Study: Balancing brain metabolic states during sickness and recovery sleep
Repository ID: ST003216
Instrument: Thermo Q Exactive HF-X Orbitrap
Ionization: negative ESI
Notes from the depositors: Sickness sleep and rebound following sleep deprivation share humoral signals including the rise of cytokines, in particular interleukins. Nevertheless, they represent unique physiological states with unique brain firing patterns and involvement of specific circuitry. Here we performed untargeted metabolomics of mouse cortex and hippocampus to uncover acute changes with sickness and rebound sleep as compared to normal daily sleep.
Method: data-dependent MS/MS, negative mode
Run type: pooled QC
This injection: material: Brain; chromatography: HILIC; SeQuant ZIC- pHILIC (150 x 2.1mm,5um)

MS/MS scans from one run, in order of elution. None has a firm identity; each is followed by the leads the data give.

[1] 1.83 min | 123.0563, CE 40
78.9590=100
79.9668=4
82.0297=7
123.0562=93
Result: Tentative composition C6H7N2O-. A better scan would help confirm this. The spectrum may be mixed.

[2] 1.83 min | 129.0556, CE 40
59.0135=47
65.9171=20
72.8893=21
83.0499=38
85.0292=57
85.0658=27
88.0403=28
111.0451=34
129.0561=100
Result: Composition C6H9O3-; not identified further. A better scan would help confirm this. The spectrum may be mixed.
Peaks: m/z 59.0135 C2H3O2-; m/z 83.0499 C5H7O-; m/z 85.0292 C4H5O2-; m/z 85.0658 C5H9O-; m/z 111.0451 C6H7O2-; m/z 129.0561 C6H9O3- precursor

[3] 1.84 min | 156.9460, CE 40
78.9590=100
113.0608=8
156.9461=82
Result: Composition CH3O5P2-; not identified further. Another ion of the same compound would help confirm this. The spectrum may be mixed.

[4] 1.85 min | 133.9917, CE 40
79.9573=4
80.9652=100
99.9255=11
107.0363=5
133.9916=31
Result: [M-H]- of C3H5NO3S, probably 2-cyanoethanesulfonic acid, N#CCCS(=O)(=O)O. Likely class: Organic sulfonic acids and derivatives.
Peaks: m/z 80.9652 HO3S-; m/z 133.9916 C3H4NO3S- precursor
Structure candidates for C3H5NO3S [M-H]-, most likely first: 77% 2-cyanoethanesulfonic acid, N#CCCS(=O)(=O)O; 23% other

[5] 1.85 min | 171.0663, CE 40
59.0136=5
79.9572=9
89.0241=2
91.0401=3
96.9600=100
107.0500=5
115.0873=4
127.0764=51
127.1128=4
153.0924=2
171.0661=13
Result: Composition C8H11O4-; not identified further. The spectrum may be mixed.

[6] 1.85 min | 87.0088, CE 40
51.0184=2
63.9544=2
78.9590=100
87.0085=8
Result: Tentative composition C3H3O3-. The spectrum may be mixed.

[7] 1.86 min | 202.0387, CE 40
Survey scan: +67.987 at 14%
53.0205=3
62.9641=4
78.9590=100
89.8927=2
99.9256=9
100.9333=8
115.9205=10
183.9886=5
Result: Likely inorganic or metal-containing ion.

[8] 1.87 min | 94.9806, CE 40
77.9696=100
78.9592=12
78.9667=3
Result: Tentative composition CH3O3S-. This spectrum alone may not be enough to confirm it. Much of the strong signal is not assigned to this ion.

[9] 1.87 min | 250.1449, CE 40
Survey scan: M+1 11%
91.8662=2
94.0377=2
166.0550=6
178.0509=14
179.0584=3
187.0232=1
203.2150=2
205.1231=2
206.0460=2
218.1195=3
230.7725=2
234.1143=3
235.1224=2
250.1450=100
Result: Composition C14H20NO3-; not identified further. A better scan would help confirm this.

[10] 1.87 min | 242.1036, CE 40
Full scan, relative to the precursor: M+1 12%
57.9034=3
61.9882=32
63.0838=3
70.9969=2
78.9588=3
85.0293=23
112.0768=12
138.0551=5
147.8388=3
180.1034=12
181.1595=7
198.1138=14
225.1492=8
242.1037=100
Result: Tentative composition C11H16NO5-.
Peaks: m/z 85.0293 C4H5O2-; m/z 112.0768 C6H10NO-; m/z 138.0551 C7H8NO2-; m/z 180.1034 C10H14NO2-; m/z 198.1138 C10H16NO3-; m/z 242.1037 C11H16NO5- precursor

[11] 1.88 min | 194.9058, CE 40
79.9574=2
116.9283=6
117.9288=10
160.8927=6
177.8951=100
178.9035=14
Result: Likely inorganic or metal-containing ion.

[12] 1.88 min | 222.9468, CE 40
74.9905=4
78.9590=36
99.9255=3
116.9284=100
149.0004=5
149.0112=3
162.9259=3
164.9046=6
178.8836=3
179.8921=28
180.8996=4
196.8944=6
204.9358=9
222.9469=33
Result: Likely inorganic or metal-containing ion.

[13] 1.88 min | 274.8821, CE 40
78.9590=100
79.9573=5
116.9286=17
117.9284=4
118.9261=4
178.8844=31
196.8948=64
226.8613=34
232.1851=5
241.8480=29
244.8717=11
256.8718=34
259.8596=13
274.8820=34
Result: Likely inorganic or metal-containing ion.

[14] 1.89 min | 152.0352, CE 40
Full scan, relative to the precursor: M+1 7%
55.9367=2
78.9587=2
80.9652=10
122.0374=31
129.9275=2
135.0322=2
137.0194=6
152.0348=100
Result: Composition C7H6NO3-; not identified further. A better scan would help confirm this.

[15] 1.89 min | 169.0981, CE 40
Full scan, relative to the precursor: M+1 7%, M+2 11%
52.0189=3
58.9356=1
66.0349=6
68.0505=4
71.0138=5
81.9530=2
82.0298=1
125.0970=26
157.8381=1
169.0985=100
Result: Composition C8H13N2O2-; not identified further.

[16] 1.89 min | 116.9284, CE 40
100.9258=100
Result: Likely inorganic or metal-containing ion.

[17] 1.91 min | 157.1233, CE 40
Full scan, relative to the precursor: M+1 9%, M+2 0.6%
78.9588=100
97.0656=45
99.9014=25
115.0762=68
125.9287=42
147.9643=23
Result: C9H17O2-; most likely C9H18O2 as [M-H]-. No structure assigned. Much of the strong signal is not assigned to this ion.

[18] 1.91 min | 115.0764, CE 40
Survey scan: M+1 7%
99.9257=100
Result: Composition C6H11O2-; not identified further. May be an in-source fragment. Much of the strong signal is not assigned to this ion.

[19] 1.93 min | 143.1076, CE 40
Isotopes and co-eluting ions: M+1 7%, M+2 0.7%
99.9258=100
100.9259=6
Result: C8H15O2-; most likely C8H16O2 as [M-H]-. No structure assigned. Much of the strong signal is not assigned to this ion.

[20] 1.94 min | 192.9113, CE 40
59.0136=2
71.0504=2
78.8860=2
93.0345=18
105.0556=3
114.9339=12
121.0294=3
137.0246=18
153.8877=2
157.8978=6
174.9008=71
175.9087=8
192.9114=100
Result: Likely inorganic or metal-containing ion.

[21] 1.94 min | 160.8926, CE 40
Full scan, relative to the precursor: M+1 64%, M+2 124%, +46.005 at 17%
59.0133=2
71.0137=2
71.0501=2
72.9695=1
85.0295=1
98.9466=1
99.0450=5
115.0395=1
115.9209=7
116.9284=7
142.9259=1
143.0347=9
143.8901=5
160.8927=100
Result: No confident match or formula.

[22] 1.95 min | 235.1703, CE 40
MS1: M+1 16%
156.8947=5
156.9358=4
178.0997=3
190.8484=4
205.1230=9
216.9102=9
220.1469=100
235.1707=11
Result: Tentative formulas, best first: C15H23O2- (49% of fragment height). The first would be C15H24O2 as [M-H]-.

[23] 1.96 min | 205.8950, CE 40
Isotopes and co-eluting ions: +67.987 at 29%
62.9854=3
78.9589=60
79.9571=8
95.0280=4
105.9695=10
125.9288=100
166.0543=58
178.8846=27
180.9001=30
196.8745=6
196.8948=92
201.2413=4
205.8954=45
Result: Likely inorganic or metal-containing ion.

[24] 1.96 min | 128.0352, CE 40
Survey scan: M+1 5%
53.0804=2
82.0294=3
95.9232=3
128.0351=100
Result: Composition C5H6NO3-; not identified further.

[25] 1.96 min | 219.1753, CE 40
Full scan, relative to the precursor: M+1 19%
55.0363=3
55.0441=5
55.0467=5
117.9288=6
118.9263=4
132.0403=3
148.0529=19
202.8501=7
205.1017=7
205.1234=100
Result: Tentative composition C15H23O-. Much of the strong signal is not assigned to this ion.

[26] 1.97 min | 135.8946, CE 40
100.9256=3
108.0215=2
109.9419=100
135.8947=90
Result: Likely inorganic or metal-containing ion. The spectrum may be mixed.

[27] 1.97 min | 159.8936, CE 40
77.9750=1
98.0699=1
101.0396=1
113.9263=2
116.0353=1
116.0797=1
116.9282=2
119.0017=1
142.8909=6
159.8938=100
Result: Likely inorganic or metal-containing ion.

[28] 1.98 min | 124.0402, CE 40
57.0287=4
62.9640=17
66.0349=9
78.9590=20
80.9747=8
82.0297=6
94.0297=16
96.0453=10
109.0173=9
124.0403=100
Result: Composition C6H6NO2-; not identified further.
Peaks: m/z 66.0349 C4H4N-; m/z 82.0297 C4H4NO-; m/z 94.0297 C5H4NO-; m/z 96.0453 C5H6NO-; m/z 109.0173 C5H3NO2-•; m/z 124.0403 C6H6NO2- precursor

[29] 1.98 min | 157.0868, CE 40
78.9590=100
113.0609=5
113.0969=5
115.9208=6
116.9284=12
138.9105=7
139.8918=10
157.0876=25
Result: C8H13O3-; most likely C8H14O3 as [M-H]-. No structure assigned. The spectrum may be mixed.
